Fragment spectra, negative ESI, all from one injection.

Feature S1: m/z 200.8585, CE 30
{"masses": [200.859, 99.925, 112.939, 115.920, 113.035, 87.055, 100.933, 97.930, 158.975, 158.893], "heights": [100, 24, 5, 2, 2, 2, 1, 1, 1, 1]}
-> Likely inorganic or metal-containing ion. RT = 499 s

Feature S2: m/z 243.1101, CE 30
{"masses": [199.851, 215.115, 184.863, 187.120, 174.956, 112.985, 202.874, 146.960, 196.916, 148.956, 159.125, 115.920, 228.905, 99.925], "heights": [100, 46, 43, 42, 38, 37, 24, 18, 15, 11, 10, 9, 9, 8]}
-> Losses from the precursor: CO to 215.115. The spectrum may be mixed. RT = 500 s

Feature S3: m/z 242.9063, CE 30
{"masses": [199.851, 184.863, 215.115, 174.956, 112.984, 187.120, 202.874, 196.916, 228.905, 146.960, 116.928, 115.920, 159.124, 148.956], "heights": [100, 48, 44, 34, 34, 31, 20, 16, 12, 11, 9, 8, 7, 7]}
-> Likely inorganic or metal-containing ion. The spectrum may be mixed. RT = 500 s

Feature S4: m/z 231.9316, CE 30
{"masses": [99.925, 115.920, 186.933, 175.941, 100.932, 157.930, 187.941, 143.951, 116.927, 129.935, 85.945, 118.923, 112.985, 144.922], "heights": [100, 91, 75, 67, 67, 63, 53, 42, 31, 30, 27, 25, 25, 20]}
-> Likely inorganic or metal-containing ion. RT = 500 s

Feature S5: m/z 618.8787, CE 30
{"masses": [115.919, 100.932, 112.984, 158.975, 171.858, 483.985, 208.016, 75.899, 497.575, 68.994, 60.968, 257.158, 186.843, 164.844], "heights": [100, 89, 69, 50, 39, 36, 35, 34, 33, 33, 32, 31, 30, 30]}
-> Likely inorganic or metal-containing ion. RT = 500 s

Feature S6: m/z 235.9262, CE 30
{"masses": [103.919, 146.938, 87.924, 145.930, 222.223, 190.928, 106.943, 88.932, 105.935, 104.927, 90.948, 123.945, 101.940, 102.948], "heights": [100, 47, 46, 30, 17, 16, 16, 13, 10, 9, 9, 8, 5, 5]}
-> Likely inorganic or metal-containing ion. RT = 500 s

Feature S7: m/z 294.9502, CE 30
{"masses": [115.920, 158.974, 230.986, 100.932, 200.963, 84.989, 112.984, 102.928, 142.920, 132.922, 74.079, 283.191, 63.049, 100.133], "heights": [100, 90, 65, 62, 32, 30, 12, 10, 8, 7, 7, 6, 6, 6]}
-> Likely inorganic or metal-containing ion. RT = 501 s

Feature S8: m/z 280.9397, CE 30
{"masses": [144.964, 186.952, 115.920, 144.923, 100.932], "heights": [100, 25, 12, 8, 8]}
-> Likely inorganic or metal-containing ion. RT = 501 s

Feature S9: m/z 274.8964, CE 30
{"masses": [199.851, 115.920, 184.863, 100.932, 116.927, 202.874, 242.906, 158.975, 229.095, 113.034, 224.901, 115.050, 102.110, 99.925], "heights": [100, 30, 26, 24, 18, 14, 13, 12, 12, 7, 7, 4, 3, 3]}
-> Likely inorganic or metal-containing ion. RT = 501 s

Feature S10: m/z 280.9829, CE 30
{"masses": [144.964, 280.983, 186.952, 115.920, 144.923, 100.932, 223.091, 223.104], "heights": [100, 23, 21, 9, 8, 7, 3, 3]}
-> Likely inorganic or metal-containing ion. The spectrum may be mixed. RT = 502 s

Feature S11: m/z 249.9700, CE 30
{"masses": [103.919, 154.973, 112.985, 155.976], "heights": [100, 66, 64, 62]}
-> Likely inorganic or metal-containing ion. The spectrum may be mixed. RT = 503 s

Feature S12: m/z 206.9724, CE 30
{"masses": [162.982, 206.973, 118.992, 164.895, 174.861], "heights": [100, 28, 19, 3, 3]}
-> Likely inorganic or metal-containing ion. RT = 503 s

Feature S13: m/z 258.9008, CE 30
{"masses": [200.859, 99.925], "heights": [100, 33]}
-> Likely inorganic or metal-containing ion. RT = 503 s

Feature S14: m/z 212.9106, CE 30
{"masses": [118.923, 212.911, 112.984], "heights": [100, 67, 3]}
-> Likely inorganic or metal-containing ion. RT = 504 s

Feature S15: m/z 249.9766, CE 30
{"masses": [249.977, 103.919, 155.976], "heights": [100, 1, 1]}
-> Likely inorganic or metal-containing ion. A better scan would help confirm this. RT = 504 s

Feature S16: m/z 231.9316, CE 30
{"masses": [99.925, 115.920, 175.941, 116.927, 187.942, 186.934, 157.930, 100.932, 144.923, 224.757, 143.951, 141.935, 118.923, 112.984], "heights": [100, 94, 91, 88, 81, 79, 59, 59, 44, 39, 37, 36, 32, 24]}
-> Likely inorganic or metal-containing ion. RT = 505 s

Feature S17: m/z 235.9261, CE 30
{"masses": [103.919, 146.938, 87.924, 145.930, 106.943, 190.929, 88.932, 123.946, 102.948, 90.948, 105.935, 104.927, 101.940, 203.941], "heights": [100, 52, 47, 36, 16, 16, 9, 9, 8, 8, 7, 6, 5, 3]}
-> Likely inorganic or metal-containing ion. RT = 505 s

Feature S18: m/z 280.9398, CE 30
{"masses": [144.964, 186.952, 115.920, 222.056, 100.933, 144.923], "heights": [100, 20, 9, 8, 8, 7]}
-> Likely inorganic or metal-containing ion. RT = 506 s

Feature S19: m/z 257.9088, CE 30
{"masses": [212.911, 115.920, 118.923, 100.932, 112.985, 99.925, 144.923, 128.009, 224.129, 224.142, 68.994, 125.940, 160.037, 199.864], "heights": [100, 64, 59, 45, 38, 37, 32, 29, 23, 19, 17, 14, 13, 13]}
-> Likely inorganic or metal-containing ion. RT = 507 s

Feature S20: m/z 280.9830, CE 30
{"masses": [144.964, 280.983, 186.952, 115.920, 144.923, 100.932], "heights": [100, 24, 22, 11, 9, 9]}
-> Likely inorganic or metal-containing ion. The spectrum may be mixed. RT = 507 s

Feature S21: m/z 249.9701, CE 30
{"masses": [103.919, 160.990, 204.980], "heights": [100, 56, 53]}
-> Likely inorganic or metal-containing ion. A better scan would help confirm this. The spectrum may be mixed. RT = 508 s

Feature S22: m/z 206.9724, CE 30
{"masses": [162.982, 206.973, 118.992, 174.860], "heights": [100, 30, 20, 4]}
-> Likely inorganic or metal-containing ion. A better scan would help confirm this. RT = 508 s

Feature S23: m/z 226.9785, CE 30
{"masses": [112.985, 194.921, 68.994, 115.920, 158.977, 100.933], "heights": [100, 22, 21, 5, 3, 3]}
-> Likely inorganic or metal-containing ion. A better scan would help confirm this. RT = 508 s

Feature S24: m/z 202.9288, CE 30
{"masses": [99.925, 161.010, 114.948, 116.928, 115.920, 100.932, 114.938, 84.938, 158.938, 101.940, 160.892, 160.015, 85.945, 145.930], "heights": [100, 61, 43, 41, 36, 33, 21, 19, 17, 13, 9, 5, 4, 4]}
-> Likely inorganic or metal-containing ion. RT = 509 s

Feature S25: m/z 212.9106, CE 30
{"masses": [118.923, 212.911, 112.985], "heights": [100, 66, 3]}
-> Likely inorganic or metal-containing ion. RT = 509 s

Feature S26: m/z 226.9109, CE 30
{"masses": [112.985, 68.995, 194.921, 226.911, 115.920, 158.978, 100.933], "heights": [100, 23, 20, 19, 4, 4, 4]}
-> Likely inorganic or metal-containing ion. The spectrum may be mixed. RT = 509 s

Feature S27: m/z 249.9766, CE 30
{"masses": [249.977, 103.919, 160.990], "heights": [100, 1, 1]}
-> Likely inorganic or metal-containing ion. A better scan would help confirm this. RT = 509 s

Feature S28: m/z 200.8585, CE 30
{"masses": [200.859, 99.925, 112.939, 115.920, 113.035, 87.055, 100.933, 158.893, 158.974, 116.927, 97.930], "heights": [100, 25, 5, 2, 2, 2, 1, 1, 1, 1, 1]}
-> Likely inorganic or metal-containing ion. RT = 510 s

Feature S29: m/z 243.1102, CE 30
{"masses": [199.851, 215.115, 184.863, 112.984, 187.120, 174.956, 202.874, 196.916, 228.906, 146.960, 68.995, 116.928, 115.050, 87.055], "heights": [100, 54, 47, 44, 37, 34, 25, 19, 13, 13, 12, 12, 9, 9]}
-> Losses from the precursor: CO to 215.115. The spectrum may be mixed. RT = 510 s

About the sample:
Mass spectrometer: Thermo Q Exactive HF-X Orbitrap
Method: reversed phase C30, polarity switching
Run type: pooled QC
Sample metadata: material: Blood (plasma); sec fraction: QC Pool; sample source: Plasma VLDL Fraction
Title: Lipidomics characterization from plasma VLDL fractions isolated from human PNPLA3 wild type and human PNPLA3(I148M) knock in mice.
